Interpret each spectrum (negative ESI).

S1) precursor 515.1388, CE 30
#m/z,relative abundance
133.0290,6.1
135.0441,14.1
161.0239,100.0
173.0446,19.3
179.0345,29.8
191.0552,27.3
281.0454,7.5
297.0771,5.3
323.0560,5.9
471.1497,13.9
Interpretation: Ion C22H27O14-, likely [M-H]- of C22H28O14; structure open. A better scan would help confirm this. (p = 0.73) The spectrum may be mixed. Observed at 220 s.
Peaks:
  133.0290: C8H5O2-
  135.0441: C8H7O2-
  161.0239: C9H5O3-
  173.0446: C7H9O5-
  179.0345: C9H7O4-
  191.0552: C7H11O6-
  281.0454: C16H9O5-
  471.1497: C21H27O12- loss of CO2

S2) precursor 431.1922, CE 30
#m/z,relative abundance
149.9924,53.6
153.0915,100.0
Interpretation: Ion formula probably C20H31O10-. A better scan would help confirm this. (p = 0.90). Observed at 221 s.
Peaks:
  153.0915: C9H13O2-

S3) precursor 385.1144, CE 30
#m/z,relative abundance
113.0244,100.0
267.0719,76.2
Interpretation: Ion formula probably C17H21O10-. A better scan would help confirm this. (p = 0.87). Observed at 222 s.
Peaks:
  113.0244: C5H5O3-
  267.0719: C9H15O9-

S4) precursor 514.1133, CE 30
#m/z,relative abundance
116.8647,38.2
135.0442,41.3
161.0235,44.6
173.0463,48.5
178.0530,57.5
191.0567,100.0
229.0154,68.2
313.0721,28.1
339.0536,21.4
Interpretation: Likely multiply charged ion. This ion alone may not settle the call. (p = 0.90). Observed at 222 s.

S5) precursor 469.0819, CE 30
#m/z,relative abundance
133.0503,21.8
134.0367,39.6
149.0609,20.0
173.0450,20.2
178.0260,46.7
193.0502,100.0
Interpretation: Ranked ion formulas (unconfirmed): C20H21O11S- (score 0.69, explains 100%); C16H21O16- (score 0.29, explains 100%). If right, neutral C20H22O11S, [M-H]-. Assuming C20H21O11S-: main product ions: 193.0502 C10H9O4-, 173.0450 C7H9O5-, 149.0609 C9H9O2-, 133.0503 C5H9O4-. Observed at 223 s.

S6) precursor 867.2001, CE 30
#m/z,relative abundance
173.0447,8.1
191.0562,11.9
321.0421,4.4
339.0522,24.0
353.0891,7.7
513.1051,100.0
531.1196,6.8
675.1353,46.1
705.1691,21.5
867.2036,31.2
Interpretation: Ion formula probably C41H39O21-. (p = 0.60). Observed at 223 s.
Peaks:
  173.0447: C7H9O5-
  191.0562: C7H11O6-
  339.0522: C18H11O7-
  353.0891: C16H17O9-
  513.1051: C25H21O12-
  531.1196: C18H27O18-
  675.1353: C34H27O15-
  705.1691: C32H33O18-
  867.2036: precursor

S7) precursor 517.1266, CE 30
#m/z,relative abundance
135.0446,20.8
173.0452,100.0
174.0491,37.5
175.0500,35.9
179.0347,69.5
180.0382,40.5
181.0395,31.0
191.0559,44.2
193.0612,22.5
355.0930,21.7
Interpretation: [M-H]- of C25H24O12; probably Isochlorogenic acid A, O=C(C=Cc1ccc(O)c(O)c1)OC1CC(O)(C(=O)O)CC(OC(=O)C=Cc2ccc(O)c(O)c2)C1O or a near isomer. The selected precursor is its M+2 isotope peak. (p = 0.89). Observed at 225 s.

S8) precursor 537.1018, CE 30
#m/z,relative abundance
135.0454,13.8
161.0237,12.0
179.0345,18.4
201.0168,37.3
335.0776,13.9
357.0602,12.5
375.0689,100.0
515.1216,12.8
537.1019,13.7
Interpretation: Ion formula probably C27H21O12-. Observed at 226 s.

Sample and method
Species: Ipomoea batatas
Mass spectrometer: Shimadzu LCMS-9030
Strain: Jane
Extract: 80% methanol
Material: leaves
Method: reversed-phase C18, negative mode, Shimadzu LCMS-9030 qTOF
This injection: sample source: leaves Biological Replication; chromatography: Reversed phase; Shim pack Velox C18 (100 x 2.1 mm, 2.7 um)
Title: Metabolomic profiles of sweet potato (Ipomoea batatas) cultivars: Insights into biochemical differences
